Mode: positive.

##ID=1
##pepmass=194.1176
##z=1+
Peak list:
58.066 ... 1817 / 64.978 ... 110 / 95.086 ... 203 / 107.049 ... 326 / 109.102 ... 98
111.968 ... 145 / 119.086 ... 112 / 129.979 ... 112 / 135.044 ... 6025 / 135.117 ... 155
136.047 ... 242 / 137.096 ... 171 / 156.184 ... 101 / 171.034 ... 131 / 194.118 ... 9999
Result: [M]+ of C11H16NO2; best candidate, uncertain: (4-carboxyphenyl)methyl-trimethylazanium, C[N+](C)(C)Cc1ccc(C(=O)O)cc1. (p = 0.58). RT 406 s.
Ranked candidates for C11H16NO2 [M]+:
  (4-carboxyphenyl)methyl-trimethylazanium, C[N+](C)(C)Cc1ccc(C(=O)O)cc1 0.58
  (3-carboxyphenyl)methyl-trimethylazanium, C[N+](C)(C)Cc1cccc(C(=O)O)c1 0.06
  not listed 0.36
Annotated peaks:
  58.066 C3H8N+
  107.049 C7H7O+ (C4H9NO lost)
  135.044 C8H7O2+ (C3H9N lost)
  194.118 precursor

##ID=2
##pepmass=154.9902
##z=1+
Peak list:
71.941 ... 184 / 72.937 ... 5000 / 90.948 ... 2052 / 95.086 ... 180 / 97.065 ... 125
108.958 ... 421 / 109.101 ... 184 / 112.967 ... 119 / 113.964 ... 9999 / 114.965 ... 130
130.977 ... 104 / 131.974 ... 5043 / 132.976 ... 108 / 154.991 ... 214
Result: Likely inorganic or metal-containing ion. (p = 0.80). RT 407 s.

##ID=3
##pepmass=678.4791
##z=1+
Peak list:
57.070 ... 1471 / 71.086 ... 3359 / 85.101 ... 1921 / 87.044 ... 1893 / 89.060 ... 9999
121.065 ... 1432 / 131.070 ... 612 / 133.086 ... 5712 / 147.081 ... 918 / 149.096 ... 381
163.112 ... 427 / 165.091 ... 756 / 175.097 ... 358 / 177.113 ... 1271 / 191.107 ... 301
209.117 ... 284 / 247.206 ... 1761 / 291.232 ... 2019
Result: Tentatively CCCCCCCCCc1ccc(OCCOCCOCCOCCOCCOCCOCCOCCOCCOCCO)cc1 or a related isomer (C35H64O11, [M+NH4]+). (p = 0.52). RT 408 s.
Ranked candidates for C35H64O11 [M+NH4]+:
  CCCCCCCCCc1ccc(OCCOCCOCCOCCOCCOCCOCCOCCOCCOCCO)cc1 0.18
  CCCCCCC(C)(C)c1ccc(OCCOCCOCCOCCOCCOCCOCCOCCOCCOCCO)cc1 0.14
  CC(C)CC(C)CC(C)c1ccc(OCCOCCOCCOCCOCCOCCOCCOCCOCCOCCO)cc1 0.06
  not listed 0.62
Annotated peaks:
  57.070 C4H9+
  71.086 C5H11+
  85.101 C6H13+
  87.044 C4H7O2+
  89.060 C4H9O2+
  121.065 C8H9O+
  131.070 C6H11O3+
  133.086 C6H13O3+
  147.081 C10H11O+
  163.112 C11H15O+
  165.091 C10H13O2+
  177.113 C8H17O4+
  247.206 C17H27O+
  291.232 C19H31O2+

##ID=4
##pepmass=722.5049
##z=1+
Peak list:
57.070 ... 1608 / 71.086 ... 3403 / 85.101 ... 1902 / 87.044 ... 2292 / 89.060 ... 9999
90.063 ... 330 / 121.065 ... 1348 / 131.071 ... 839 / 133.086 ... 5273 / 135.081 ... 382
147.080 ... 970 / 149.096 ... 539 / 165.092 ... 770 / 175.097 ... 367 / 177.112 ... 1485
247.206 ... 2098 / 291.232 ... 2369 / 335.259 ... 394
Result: Tentatively CCCCCCCCCc1ccc(OCCOCCOCCOCCOCCOCCOCCOCCOCCOCCOCCO)cc1 or a related isomer (C37H68O12, [M+NH4]+). Likely class: Phenol ethers. (p = 0.53). RT 408 s.
Ranked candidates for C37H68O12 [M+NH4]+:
  CCCCCCCCCc1ccc(OCCOCCOCCOCCOCCOCCOCCOCCOCCOCCOCCO)cc1 0.37
  CCCCCCC(C)(C)c1ccc(OCCOCCOCCOCCOCCOCCOCCOCCOCCOCCOCCO)cc1 0.11
  CCC(C)CCC(CC)c1ccc(OCCOCCOCCOCCOCCOCCOCCOCCOCCOCCOCCO)cc1 0.06
  not listed 0.46
Annotated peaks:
  57.070 C4H9+
  71.086 C5H11+
  85.101 C6H13+
  87.044 C4H7O2+
  89.060 C4H9O2+
  121.065 C8H9O+
  131.071 C6H11O3+
  133.086 C6H13O3+
  147.080 C10H11O+
  149.096 C10H13O+
  177.112 C8H17O4+
  247.206 C17H27O+
  291.232 C19H31O2+

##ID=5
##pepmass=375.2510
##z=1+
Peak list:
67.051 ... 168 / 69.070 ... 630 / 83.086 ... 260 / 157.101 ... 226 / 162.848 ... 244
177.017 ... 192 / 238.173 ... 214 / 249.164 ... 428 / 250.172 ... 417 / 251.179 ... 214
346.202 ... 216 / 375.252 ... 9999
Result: Tentative composition C21H36NaO4+. This scan alone may not settle the call. (p = 0.86). RT 410 s.
Annotated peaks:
  69.070 C5H9+
  83.086 C6H11+
  157.101 C12H13+
  177.017 C7H6NaO4+
  238.173 C18H22+•
  251.179 C19H23+
  375.252 precursor

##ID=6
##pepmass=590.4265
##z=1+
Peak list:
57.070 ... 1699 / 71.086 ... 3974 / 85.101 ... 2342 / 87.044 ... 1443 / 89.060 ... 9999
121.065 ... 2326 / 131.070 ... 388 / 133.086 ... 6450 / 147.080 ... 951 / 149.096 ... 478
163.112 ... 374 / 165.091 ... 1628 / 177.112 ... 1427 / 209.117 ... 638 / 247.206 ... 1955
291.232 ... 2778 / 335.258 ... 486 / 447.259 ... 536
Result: Tentatively CCCCCCCCCc1ccc(OCCOCCOCCOCCOCCOCCOCCOCCO)cc1 or a related isomer (C31H56O9, [M+NH4]+). Likely class: Phenol ethers. (p = 0.52). RT 410 s.
Ranked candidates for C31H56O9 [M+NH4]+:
  CCCCCCCCCc1ccc(OCCOCCOCCOCCOCCOCCOCCOCCO)cc1 0.30
  CCCCCCC(C)(C)c1ccc(OCCOCCOCCOCCOCCOCCOCCOCCO)cc1 0.20
  not listed 0.50
Annotated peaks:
  57.070 C4H9+
  71.086 C5H11+
  85.101 C6H13+
  87.044 C4H7O2+
  121.065 C8H9O+
  147.080 C10H11O+
  149.096 C10H13O+
  165.091 C10H13O2+
  209.117 C12H17O3+
  247.206 C17H27O+
  291.232 C19H31O2+
  447.259 C22H39O9+

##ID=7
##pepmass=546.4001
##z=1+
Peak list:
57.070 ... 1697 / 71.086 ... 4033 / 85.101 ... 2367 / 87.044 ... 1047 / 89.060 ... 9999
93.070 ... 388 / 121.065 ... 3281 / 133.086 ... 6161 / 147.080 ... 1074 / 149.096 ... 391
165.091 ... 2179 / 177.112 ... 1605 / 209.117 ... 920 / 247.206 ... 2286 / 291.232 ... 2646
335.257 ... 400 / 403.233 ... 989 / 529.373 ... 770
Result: Tentatively CCCCCCCCCc1ccc(OCCOCCOCCOCCOCCOCCOCCO)cc1 or a related isomer (C29H52O8, [M+NH4]+). (p = 0.52). RT 410 s.
Ranked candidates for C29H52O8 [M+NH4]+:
  CCCCCCCCCc1ccc(OCCOCCOCCOCCOCCOCCOCCO)cc1 0.22
  CCCCCCC(C)(C)c1ccc(OCCOCCOCCOCCOCCOCCOCCO)cc1 0.18
  not listed 0.60
Annotated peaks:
  57.070 C4H9+
  71.086 C5H11+
  85.101 C6H13+
  87.044 C4H7O2+
  121.065 C8H9O+
  147.080 C10H11O+
  165.091 C10H13O2+
  209.117 C12H17O3+
  247.206 C17H27O+
  291.232 C19H31O2+
  403.233 C20H35O8+
  529.373 C29H53O8+ (NH3 lost)

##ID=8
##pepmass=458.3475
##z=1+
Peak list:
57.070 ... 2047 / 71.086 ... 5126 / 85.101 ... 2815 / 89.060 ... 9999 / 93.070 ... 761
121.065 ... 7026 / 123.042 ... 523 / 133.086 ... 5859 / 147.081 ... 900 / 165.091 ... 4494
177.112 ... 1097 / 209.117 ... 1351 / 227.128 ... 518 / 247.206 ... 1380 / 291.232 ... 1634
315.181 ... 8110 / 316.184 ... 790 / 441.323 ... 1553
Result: Tentatively CCCCCCCCCc1ccc(OCCOCCOCCOCCOCCO)cc1 or a related isomer (C25H44O6, [M+NH4]+). Likely class: Benzene and substituted derivatives. (p = 0.51). RT 411 s.
Ranked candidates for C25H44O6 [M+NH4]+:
  CCCCCCC(C)(C)c1ccc(OCCOCCOCCOCCOCCO)cc1 0.28
  CCCCCCCCCc1ccc(OCCOCCOCCOCCOCCO)cc1 0.14
  not listed 0.58
Annotated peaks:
  57.070 C4H9+
  71.086 C5H11+
  85.101 C6H13+
  93.070 C7H9+
  121.065 C8H9O+
  147.081 C10H11O+
  165.091 C10H13O2+
  209.117 C12H17O3+
  227.128 C12H19O4+
  247.206 C17H27O+
  315.181 C16H27O6+

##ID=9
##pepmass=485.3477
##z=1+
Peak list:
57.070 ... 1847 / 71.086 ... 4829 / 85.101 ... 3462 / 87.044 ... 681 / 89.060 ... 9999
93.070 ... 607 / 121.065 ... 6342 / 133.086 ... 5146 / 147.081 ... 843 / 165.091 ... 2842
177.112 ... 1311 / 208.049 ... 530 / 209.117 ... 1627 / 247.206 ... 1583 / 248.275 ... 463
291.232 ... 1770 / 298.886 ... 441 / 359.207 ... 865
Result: Tentatively CCCCCCCCCc1ccc(OCCOCCOCCOCCOCCOCCO)cc1 or a related isomer (C27H48O7, [M+H]+). Likely class: Phenol ethers. (p = 0.53). RT 411 s.
Ranked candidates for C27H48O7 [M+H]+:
  CCCCCCCCCc1ccc(OCCOCCOCCOCCOCCOCCO)cc1 0.32
  CCCCCCC(C)(C)c1ccc(OCCOCCOCCOCCOCCOCCO)cc1 0.12
  CCC(C)CCC(CC)c1ccc(OCCOCCOCCOCCOCCOCCO)cc1 0.04
  not listed 0.52
Annotated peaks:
  57.070 C4H9+
  71.086 C5H11+
  85.101 C6H13+
  87.044 C4H7O2+
  93.070 C7H9+
  121.065 C8H9O+
  147.081 C10H11O+
  165.091 C10H13O2+
  209.117 C12H17O3+
  247.206 C17H27O+
  291.232 C19H31O2+
  359.207 C18H31O7+

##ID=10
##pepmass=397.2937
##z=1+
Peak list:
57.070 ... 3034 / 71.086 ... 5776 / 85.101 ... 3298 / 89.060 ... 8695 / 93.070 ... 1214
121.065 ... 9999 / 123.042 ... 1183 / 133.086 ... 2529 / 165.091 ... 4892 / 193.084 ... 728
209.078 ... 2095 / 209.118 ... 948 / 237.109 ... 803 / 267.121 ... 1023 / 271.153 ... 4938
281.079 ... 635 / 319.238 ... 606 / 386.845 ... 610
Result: Tentatively nonoxynol 4, CCCCCCCCCc1ccc(OCCOCCOCCOCCO)cc1 or a related isomer (C23H40O5, [M+H]+). (p = 0.51). RT 411 s.
Ranked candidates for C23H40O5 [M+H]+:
  CCCCCCC(C)(C)c1ccc(OCCOCCOCCOCCO)cc1 0.17
  nonoxynol 4, CCCCCCCCCc1ccc(OCCOCCOCCOCCO)cc1 0.15
  not listed 0.68
Annotated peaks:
  57.070 C4H9+
  71.086 C5H11+
  85.101 C6H13+
  93.070 C7H9+
  121.065 C8H9O+
  165.091 C10H13O2+
  209.118 C12H17O3+

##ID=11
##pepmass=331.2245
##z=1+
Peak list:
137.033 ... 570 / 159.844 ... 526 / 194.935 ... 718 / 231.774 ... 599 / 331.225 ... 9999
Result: Tentative composition C19H32NaO3+. Another ion of the same compound would help confirm this. RT 412 s.

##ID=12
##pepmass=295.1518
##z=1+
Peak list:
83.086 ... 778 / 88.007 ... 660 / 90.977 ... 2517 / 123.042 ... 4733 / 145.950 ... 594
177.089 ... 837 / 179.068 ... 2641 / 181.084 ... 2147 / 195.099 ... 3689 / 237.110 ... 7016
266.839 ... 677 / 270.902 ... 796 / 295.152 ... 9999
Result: C14H24NaO5+; most likely C14H24O5 as [M+Na]+. No structure assigned. (p = 0.80). RT 412 s.
Ranked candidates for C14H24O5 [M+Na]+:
  CC(CC1COC(C)(C)O1)C1OC(C)(C)OC1C=O 0.10
  CC=CC1OC(C)(C)OC1C(O)C1COC(C)(C)O1 0.05
  not listed 0.85
Annotated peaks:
  83.086 C6H11+
  123.042 C5H8NaO2+
  177.089 C9H14NaO2+
  179.068 C8H12NaO3+
  181.084 C8H14NaO3+
  195.099 C9H16NaO3+
  237.110 C11H18NaO4+ (C3H6O lost)
  295.152 precursor

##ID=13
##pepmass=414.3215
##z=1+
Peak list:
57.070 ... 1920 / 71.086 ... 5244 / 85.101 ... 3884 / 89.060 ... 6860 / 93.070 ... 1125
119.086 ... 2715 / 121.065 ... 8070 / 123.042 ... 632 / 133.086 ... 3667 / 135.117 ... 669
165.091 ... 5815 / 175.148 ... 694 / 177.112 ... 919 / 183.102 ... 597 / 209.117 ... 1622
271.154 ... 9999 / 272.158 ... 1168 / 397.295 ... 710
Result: Tentatively nonoxynol 4, CCCCCCCCCc1ccc(OCCOCCOCCOCCO)cc1 or a related isomer (C23H40O5, [M+NH4]+). (p = 0.51). RT 413 s.
Ranked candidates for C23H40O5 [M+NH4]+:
  CCCCCCC(C)(C)c1ccc(OCCOCCOCCOCCO)cc1 0.30
  nonoxynol 4, CCCCCCCCCc1ccc(OCCOCCOCCOCCO)cc1 0.19
  not listed 0.51
Annotated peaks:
  57.070 C4H9+
  71.086 C5H11+
  85.101 C6H13+
  93.070 C7H9+
  119.086 C9H11+
  121.065 C8H9O+
  135.117 C10H15+
  165.091 C10H13O2+
  175.148 C13H19+
  183.102 C10H15O3+
  209.117 C12H17O3+
  271.154 C14H23O5+
  397.295 C23H41O5+ (NH3 lost)

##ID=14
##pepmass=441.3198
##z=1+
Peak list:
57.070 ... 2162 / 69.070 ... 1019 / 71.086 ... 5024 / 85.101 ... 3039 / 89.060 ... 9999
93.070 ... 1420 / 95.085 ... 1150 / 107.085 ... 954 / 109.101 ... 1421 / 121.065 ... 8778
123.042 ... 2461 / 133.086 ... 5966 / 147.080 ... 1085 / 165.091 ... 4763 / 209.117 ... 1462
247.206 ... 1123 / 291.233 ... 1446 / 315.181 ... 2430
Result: Tentatively CCCCCCCCCc1ccc(OCCOCCOCCOCCOCCO)cc1 or a related isomer (C25H44O6, [M+H]+). (p = 0.52). RT 413 s.
Ranked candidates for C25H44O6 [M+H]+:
  CCCCCCCCCc1ccc(OCCOCCOCCOCCOCCO)cc1 0.28
  CCCCCCC(C)(C)c1ccc(OCCOCCOCCOCCOCCO)cc1 0.14
  not listed 0.58
Annotated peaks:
  57.070 C4H9+
  69.070 C5H9+
  71.086 C5H11+
  85.101 C6H13+
  93.070 C7H9+
  95.085 C7H11+
  107.085 C8H11+
  109.101 C8H13+
  121.065 C8H9O+
  147.080 C10H11O+
  165.091 C10H13O2+
  209.117 C12H17O3+
  247.206 C17H27O+
  291.233 C19H31O2+
  315.181 C16H27O6+

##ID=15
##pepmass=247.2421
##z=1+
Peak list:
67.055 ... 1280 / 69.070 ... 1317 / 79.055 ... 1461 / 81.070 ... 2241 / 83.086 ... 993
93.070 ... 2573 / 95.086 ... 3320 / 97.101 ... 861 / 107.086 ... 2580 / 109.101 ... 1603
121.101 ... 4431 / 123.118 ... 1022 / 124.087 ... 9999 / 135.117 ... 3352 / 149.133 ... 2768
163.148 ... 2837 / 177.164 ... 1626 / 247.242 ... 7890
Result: The ion is C18H31+. (p = 1.00). RT 414 s.
Ranked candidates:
  octadeca-7,9,12-trien-6-ol, CCCCCC=CCC=CC=CC(O)CCCCC as [M+H-H2O]+ 0.16
  octadeca-9,12,15-trien-8-ol, CCC=CCC=CCC=CC(O)CCCCCCC as [M+H-H2O]+ 0.08
  octadeca-3,6,9,12-tetraene, CCC=CCC=CCC=CCC=CCCCCC as [M+H]+ 0.06
  not listed 0.70
Annotated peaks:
  67.055 C5H7+
  69.070 C5H9+
  79.055 C6H7+
  81.070 C6H9+
  83.086 C6H11+
  93.070 C7H9+
  95.086 C7H11+
  97.101 C7H13+
  107.086 C8H11+
  109.101 C8H13+
  121.101 C9H13+
  123.118 C9H15+
  135.117 C10H15+
  149.133 C11H17+ (C7H14 lost)
  163.148 C12H19+ (C6H12 lost)
  177.164 C13H21+ (C5H10 lost)
  247.242 precursor

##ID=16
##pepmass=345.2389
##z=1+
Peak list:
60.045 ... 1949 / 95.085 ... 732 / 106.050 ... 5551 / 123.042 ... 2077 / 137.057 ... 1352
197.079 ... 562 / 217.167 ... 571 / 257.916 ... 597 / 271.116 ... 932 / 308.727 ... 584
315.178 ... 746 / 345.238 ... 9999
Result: Small ions: 106.050 C3H8NO3+, 95.085 C7H11+, 60.045 C2H6NO+. RT 414 s.

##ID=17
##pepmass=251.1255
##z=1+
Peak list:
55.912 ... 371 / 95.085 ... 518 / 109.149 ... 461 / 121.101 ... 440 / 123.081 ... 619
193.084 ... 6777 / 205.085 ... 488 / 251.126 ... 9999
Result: C12H20NaO4+; most likely C12H20O4 as [M+Na]+. No structure assigned. (p = 0.71). RT 414 s.
Annotated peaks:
  95.085 C7H11+
  121.101 C9H13+
  123.081 C8H11O+
  193.084 C9H14NaO3+ (C3H6O lost)
  251.126 precursor

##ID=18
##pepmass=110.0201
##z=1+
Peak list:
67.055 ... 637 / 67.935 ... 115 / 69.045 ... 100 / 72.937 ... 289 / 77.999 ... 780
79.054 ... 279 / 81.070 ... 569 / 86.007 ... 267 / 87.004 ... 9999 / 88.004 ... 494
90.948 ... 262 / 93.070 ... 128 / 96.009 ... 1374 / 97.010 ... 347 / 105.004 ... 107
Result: No annotation. RT 416 s.

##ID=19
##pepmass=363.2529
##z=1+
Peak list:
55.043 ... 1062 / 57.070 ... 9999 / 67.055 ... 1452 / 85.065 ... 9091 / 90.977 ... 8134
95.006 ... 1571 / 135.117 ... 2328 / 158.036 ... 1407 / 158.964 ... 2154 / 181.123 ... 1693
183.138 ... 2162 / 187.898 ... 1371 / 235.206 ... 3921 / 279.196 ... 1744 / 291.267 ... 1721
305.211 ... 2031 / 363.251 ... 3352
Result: C22H35O4+; most likely C22H34O4 as [M+H]+. No structure assigned. Likely class: Phenol esters. (p = 0.71). RT 417 s.
Ranked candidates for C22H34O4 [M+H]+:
  (4-hexyl-2-pentanoyloxyphenyl) pentanoate, CCCCCCc1ccc(OC(=O)CCCC)c(OC(=O)CCCC)c1 0.15
  [4-hexyl-2-(3-methylbutanoyloxy)phenyl] 3-methylbutanoate, CCCCCCc1ccc(OC(=O)CC(C)C)c(OC(=O)CC(C)C)c1 0.07
  (3-hexyl-2-pentanoyloxyphenyl) pentanoate, CCCCCCc1cccc(OC(=O)CCCC)c1OC(=O)CCCC 0.06
  not listed 0.72
Annotated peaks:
  57.070 C4H9+
  67.055 C5H7+
  85.065 C5H9O+
  135.117 C10H15+
  158.036 C10H6O2+•
  181.123 C11H17O2+
  183.138 C11H19O2+
  235.206 C16H27O+
  279.196 C17H27O3+ (C5H8O lost)
  305.211 C19H29O3+ (C3H6O lost)
  363.251 precursor

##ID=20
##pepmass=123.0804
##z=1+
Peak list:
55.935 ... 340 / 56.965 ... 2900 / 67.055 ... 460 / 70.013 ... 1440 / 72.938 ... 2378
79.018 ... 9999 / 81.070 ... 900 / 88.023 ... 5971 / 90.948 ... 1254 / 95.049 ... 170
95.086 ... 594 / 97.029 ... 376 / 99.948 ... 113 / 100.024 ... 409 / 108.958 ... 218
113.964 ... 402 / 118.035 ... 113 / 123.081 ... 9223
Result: C8H11O+; most likely C8H10O as [M+H]+. No structure assigned. RT 420 s.

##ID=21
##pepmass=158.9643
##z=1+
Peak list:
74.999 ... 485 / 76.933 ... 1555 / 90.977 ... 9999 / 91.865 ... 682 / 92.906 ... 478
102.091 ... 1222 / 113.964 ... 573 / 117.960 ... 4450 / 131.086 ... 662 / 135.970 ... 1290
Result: Likely inorganic or metal-containing ion. (p = 0.80). RT 429 s.

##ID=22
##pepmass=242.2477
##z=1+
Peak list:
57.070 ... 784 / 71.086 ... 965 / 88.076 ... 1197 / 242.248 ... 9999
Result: C15H32NO+; most likely C15H31NO as [M+H]+. No structure assigned. (p = 0.90). RT 430 s.
Ranked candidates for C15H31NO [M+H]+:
  octapinol, CCCC(CCC)CC1CCN(CCO)CC1 0.30
  4-undecylmorpholine, CCCCCCCCCCCN1CCOCC1 0.17
  N-tridecylacetamide, CCCCCCCCCCCCCNC(C)=O 0.13
  N-undecylbutanamide, CCCCCCCCCCCNC(=O)CCC 0.06
  Pentadecanamide, CCCCCCCCCCCCCCC(N)=O 0.05
  not listed 0.29
Annotated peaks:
  57.070 C4H9+
  71.086 C5H11+
  88.076 C4H10NO+
  242.248 precursor

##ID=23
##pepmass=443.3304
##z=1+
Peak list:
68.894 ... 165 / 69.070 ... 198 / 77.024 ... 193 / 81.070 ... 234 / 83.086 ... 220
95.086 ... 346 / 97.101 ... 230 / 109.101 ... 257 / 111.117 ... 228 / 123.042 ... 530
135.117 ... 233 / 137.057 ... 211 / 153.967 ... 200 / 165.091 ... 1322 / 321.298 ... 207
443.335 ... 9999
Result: Small ions: 165.091 C10H13O2+, 135.117 C10H15+, 111.117 C8H15+, 109.101 C8H13+, 97.101 C7H13+, 95.086 C7H11+, 83.086 C6H11+, 81.070 C6H9+, 69.070 C5H9+. RT 431 s.

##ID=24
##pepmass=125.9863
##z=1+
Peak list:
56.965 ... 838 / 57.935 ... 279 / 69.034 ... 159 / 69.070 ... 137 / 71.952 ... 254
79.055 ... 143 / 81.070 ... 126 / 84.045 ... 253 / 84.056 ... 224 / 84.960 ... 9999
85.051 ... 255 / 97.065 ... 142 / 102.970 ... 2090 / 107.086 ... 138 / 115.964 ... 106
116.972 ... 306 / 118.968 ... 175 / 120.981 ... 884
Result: Reads as calcium adduct ion (CaC3H4NO2+). (p = 0.65). RT 435 s.

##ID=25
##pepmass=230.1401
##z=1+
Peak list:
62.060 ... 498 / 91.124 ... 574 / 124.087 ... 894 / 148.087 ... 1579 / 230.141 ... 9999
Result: Tentative composition C12H16N5+. (p = 0.74). RT 436 s.
Annotated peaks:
  124.087 C6H10N3+
  148.087 C8H10N3+ (C4H6N2 lost)
  230.141 precursor

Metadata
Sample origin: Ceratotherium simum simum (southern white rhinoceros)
MS platform: Q Exactive
Preparation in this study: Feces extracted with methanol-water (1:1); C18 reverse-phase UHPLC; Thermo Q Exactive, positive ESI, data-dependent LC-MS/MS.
Material: feces
Sex: male
Method: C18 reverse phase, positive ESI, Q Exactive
Health: healthy
Extract: methanol-water (1:1)
Data set: SD Zoo - Rhino fecal samples 2019
Accession: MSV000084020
